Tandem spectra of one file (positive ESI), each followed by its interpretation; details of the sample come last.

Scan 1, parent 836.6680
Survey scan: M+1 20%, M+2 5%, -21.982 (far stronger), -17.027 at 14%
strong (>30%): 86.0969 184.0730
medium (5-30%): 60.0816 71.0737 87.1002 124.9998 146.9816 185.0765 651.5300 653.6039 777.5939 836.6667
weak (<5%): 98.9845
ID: Best ion formula, uncertain: C47H93N2NaO6P+. Class: Sphingolipids. The selected precursor is its M+1 isotope peak. tR 803 s. Collision energy 40.

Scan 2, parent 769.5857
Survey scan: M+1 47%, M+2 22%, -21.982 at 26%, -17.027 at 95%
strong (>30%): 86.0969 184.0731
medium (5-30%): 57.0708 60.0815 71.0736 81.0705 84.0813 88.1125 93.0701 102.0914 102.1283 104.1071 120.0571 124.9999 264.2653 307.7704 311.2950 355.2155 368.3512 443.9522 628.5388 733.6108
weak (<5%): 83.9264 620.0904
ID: Losses from the precursor: HCl to 733.6108. Low-mass fragments fit 104.1071 C5H14NO+, 102.1283 C6H16N+, 93.0701 C7H9+, 88.1125 C5H14N+, 86.0969 C5H12N+, 84.0813 C5H10N+, 81.0705 C6H9+, 60.0815 C3H10N+, 57.0708 C4H9+. tR 804 s. Collision energy 40.

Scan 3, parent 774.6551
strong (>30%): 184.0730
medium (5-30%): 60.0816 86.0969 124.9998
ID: Best ion formula, uncertain: C44H90N2O6P+. The selected precursor is its M+1 isotope peak. The spectrum may be mixed. tR 804 s. Collision energy 40.

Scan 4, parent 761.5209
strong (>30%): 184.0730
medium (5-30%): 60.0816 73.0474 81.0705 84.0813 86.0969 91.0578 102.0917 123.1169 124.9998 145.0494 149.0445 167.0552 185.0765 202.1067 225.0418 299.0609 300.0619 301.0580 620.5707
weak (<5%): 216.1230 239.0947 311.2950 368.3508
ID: Low-mass fragments fit 123.1169 C9H15+, 86.0969 C5H12N+, 84.0813 C5H10N+, 81.0705 C6H9+, 60.0816 C3H10N+. The spectrum may be mixed. tR 804 s. Collision energy 40.

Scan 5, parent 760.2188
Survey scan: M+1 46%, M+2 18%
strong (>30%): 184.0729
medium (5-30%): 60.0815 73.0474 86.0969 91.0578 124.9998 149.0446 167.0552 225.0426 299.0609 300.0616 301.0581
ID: Low-mass fragments fit 86.0969 C5H12N+, 60.0815 C3H10N+. tR 805 s. Collision energy 40.

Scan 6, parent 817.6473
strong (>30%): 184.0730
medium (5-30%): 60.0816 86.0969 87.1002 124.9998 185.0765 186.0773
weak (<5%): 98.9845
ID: Lipid PC 38:1 (C46H90NO8P, [M+H]+); chains and positions are not fixed. The selected precursor is its M+1 isotope peak. The spectrum may be mixed. tR 805 s. Collision energy 40.

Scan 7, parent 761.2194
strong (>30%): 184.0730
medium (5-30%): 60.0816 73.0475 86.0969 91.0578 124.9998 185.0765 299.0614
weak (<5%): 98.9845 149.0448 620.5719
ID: Low-mass fragments fit 86.0969 C5H12N+, 60.0816 C3H10N+. The spectrum may be mixed. tR 806 s. Collision energy 40.

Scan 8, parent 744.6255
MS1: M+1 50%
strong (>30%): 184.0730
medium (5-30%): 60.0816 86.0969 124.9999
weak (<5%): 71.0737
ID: Best ion formula, uncertain: C43H87NO6P+. tR 806 s. Collision energy 40.
Peaks:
- 60.0816: C3H10N+
- 86.0969: C5H12N+
- 124.9999: C2H6O4P+
Ranked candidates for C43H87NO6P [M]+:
- CCCCCCCCCCCCCCCCCC(=O)C(COP(=O)(O)OCC[N+](C)(C)C)C(=O)CCCCCCCCCCCCCCCCC (0.13)
- something else (0.87)

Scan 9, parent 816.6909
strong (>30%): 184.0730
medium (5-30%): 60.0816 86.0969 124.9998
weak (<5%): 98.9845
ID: Best ion formula, uncertain: C46H95N3O6P+. This ion alone may not settle the call. The spectrum may be mixed. tR 807 s. Collision energy 40.
Peaks:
- 60.0816: C3H10N+
- 86.0969: C5H12N+
- 98.9845: H4O4P+
- 124.9998: C2H6O4P+

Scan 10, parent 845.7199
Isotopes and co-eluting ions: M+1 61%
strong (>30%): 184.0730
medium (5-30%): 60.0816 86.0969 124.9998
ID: Low-mass fragments fit 86.0969 C5H12N+, 60.0816 C3H10N+. tR 808 s. Collision energy 40.

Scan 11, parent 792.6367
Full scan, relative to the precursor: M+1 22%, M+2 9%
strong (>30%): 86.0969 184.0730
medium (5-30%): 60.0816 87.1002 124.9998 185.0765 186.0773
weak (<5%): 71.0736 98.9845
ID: Best ion formula, uncertain: C44H89NO8P+. The selected precursor is its M+2 isotope peak. tR 808 s. Collision energy 40.

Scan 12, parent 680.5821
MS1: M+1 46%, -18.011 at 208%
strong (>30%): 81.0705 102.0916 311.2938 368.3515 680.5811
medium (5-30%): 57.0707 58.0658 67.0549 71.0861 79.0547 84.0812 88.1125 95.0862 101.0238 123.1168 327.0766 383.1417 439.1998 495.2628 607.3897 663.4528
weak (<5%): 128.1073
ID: Ranked ion formulas (unconfirmed): C41H78NO6+ (score 0.82, explains 83%). Under C41H78NO6+: assigned ions: 368.3515 C23H46NO2+, 311.2938 C20H39O2+, 123.1168 C9H15+, 101.0238 C4H5O3+, 95.0862 C7H11+, 81.0705 C6H9+, 79.0547 C6H7+, 71.0861 C5H11+, 67.0549 C5H7+, 57.0707 C4H9+. tR 808 s. Collision energy 40.

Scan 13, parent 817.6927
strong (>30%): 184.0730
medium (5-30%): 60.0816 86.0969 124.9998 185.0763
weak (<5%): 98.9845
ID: Low-mass fragments fit 86.0969 C5H12N+, 60.0816 C3H10N+. The spectrum may be mixed. tR 808 s. Collision energy 40.

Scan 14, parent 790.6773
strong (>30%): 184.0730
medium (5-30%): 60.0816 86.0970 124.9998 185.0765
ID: Best ion formula, uncertain: C44H93N3O6P+. This ion alone may not settle the call. The spectrum may be mixed. tR 809 s. Collision energy 40.
Peaks:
- 60.0816: C3H10N+
- 86.0970: C5H12N+
- 124.9998: C2H6O4P+

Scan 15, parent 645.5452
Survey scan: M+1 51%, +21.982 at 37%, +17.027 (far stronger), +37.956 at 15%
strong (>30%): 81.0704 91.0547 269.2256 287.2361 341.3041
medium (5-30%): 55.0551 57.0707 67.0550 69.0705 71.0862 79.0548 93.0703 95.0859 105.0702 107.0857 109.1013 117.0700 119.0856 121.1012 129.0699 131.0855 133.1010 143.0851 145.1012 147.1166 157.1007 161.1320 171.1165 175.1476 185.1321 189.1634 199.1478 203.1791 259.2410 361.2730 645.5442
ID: Likely formula C41H72O5 ([M+H]+, ion C41H73O5+). Class: Glycerolipids. tR 809 s. Collision energy 40.
Peaks:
- 55.0551: C4H7+
- 57.0707: C4H9+
- 67.0550: C5H7+
- 69.0705: C5H9+
- 71.0862: C5H11+
- 79.0548: C6H7+
- 81.0704: C6H9+
- 91.0547: C7H7+
- 93.0703: C7H9+
- 95.0859: C7H11+
- 105.0702: C8H9+
- 107.0857: C8H11+
- 109.1013: C8H13+
- 117.0700: C9H9+
- 119.0856: C9H11+
- 121.1012: C9H13+
- 129.0699: C10H9+
- 131.0855: C10H11+
- 133.1010: C10H13+
- 143.0851: C11H11+
- 145.1012: C11H13+
- 147.1166: C11H15+
- 157.1007: C12H13+
- 161.1320: C12H17+
- 171.1165: C13H15+
- 175.1476: C13H19+
- 185.1321: C14H17+
- 189.1634: C14H21+
- 199.1478: C15H19+
- 203.1791: C15H23+
- 269.2256: C20H29+
- 287.2361: C20H31O+
- 341.3041: C21H41O3+
- 361.2730: C23H37O3+
- 645.5442: precursor

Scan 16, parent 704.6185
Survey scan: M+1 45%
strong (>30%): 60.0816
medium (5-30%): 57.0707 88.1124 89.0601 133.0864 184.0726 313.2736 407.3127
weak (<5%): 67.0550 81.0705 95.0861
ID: Ranked ion formulas (unconfirmed): C44H82NO5+ (score 0.82, explains 76%). Under C44H82NO5+: assigned ions: 313.2736 C19H37O3+, 95.0861 C7H11+, 81.0705 C6H9+, 67.0550 C5H7+, 57.0707 C4H9+. tR 810 s. Collision energy 40.

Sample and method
Source: Mus musculus
MS platform: Thermo Q Exactive Plus Orbitrap
Study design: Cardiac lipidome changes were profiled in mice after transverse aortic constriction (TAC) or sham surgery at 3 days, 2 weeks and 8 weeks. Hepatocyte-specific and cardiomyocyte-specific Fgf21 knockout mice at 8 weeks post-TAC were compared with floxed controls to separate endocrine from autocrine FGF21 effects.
Sample: treatment: transverse aortic constriction; time: 2 weeks post-surgery; material: heart; method: positive ion mode, reversed phase C18; genotype: Fgf21 floxed control (wild type)
Title: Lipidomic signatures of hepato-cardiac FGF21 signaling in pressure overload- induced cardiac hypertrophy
